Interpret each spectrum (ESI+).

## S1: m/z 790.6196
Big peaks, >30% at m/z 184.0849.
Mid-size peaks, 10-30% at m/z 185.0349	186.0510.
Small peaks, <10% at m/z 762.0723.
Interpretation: Ion formula probably C44H87NO8P+. What was isolated is the M+2 isotope of that ion. tR 1314 s.

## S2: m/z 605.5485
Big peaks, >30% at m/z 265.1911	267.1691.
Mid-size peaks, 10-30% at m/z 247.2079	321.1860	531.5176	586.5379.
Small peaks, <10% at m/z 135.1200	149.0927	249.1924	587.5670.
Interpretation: Ion formula probably C39H73O4+. Some main peaks are unassigned, so the spectrum may be mixed. tR 1329 s.

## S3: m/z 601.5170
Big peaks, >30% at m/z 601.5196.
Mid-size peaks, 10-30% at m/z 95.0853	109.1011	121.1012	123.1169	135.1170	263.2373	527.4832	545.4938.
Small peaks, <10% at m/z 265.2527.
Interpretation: Ion formula probably C39H69O4+. tR 1336 s.
Peak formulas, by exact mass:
m/z 601.5196 precursor
m/z 545.4938 C36H65O3+ (C3H4O lost)
m/z 527.4832 C36H63O2+ (C3H6O2 lost)
m/z 265.2527 C18H33O+
m/z 263.2373 C18H31O+
m/z 135.1170 C10H15+
m/z 123.1169 C9H15+
m/z 121.1012 C9H13+
m/z 109.1011 C8H13+
m/z 95.0853 C7H11+

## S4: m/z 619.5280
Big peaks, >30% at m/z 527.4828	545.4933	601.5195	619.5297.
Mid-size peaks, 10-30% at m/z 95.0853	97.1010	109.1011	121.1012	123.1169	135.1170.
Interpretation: Ion formula probably C39H71O5+. tR 1339 s.
Peak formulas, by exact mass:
m/z 619.5297 precursor
m/z 601.5195 C39H69O4+ (H2O lost)
m/z 545.4933 C36H65O3+ (C3H6O2 lost)
m/z 527.4828 C36H63O2+ (C3H8O3 lost)
m/z 135.1170 C10H15+
m/z 123.1169 C9H15+
m/z 121.1012 C9H13+
m/z 109.1011 C8H13+
m/z 97.1010 C7H13+
m/z 95.0853 C7H11+

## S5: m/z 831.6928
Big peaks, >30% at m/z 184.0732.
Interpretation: Likely formula C47H95N2O7P ([M+H]+, ion C47H96N2O7P+). tR 1340 s.
Peak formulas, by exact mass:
m/z 184.0732 C5H15NO4P+

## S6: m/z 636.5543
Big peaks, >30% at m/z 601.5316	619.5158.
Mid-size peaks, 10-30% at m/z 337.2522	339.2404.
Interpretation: The ion is C39H74NO5+. This scan alone may not settle the call. tR 1347 s.

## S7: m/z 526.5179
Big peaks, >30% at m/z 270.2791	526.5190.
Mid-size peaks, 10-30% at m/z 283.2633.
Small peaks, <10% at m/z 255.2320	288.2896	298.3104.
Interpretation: The ion is C33H68NO3+. This scan alone may not settle the call. tR 1363 s.
Peak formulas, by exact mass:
m/z 526.5190 precursor
m/z 298.3104 C19H40NO+
m/z 288.2896 C17H38NO2+
m/z 283.2633 C18H35O2+
m/z 270.2791 C17H36NO+
m/z 255.2320 C16H31O2+

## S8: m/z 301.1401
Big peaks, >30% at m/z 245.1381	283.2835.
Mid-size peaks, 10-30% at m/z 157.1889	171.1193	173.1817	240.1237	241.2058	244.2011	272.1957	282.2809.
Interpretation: Ion formula probably C16H22NaO4+. This scan alone may not settle the call. tR 1371 s.

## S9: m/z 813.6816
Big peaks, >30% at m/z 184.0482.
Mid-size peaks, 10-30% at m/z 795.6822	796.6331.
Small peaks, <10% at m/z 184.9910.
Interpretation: Ion formula probably C47H94N2O6P+. This scan alone may not settle the call. tR 1376 s.

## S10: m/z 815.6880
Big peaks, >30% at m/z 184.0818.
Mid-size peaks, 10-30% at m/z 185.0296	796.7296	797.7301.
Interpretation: Ion formula probably C47H94N2O6P+. What was isolated is the M+2 isotope of that ion. tR 1376 s.

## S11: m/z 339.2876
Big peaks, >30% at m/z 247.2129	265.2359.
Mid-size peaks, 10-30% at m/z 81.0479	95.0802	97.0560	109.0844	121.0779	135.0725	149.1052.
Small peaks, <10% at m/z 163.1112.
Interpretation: The ion is C21H39O3+. This scan alone may not settle the call. Some main peaks are unassigned, so the spectrum may be mixed. tR 1388 s.

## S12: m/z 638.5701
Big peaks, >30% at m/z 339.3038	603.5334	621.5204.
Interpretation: Likely formula C39H72O5 ([M+NH4]+, ion C39H76NO5+). tR 1389 s.
Peak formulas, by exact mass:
m/z 603.5334 C39H71O4+ (H2O + NH3 lost)
m/z 339.3038 C25H39+

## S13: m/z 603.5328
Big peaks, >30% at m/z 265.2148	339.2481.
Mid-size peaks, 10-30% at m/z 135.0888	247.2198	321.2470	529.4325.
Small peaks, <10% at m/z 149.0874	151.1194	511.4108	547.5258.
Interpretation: Ion formula probably C39H71O4+. tR 1390 s.

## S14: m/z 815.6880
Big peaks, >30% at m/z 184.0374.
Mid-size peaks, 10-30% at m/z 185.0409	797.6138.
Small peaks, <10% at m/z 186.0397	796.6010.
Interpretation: Tentatively the lipid SM 42:2;O2 (C47H93N2O6P, [M+H]+). What was isolated is the M+2 isotope of that ion. tR 1394 s.

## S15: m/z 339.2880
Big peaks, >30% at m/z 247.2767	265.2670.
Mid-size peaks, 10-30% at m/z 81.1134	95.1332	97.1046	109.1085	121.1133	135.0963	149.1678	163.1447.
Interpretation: The ion is C21H39O3+. This scan alone may not settle the call. Some main peaks are unassigned, so the spectrum may be mixed. tR 1396 s.

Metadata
Organism or sample type: Homo sapiens
Study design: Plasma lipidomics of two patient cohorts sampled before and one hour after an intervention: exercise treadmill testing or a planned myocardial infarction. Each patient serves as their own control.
Material: plasma
Method: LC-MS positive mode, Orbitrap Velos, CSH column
Extract: modified Folch chloroform/methanol
Study: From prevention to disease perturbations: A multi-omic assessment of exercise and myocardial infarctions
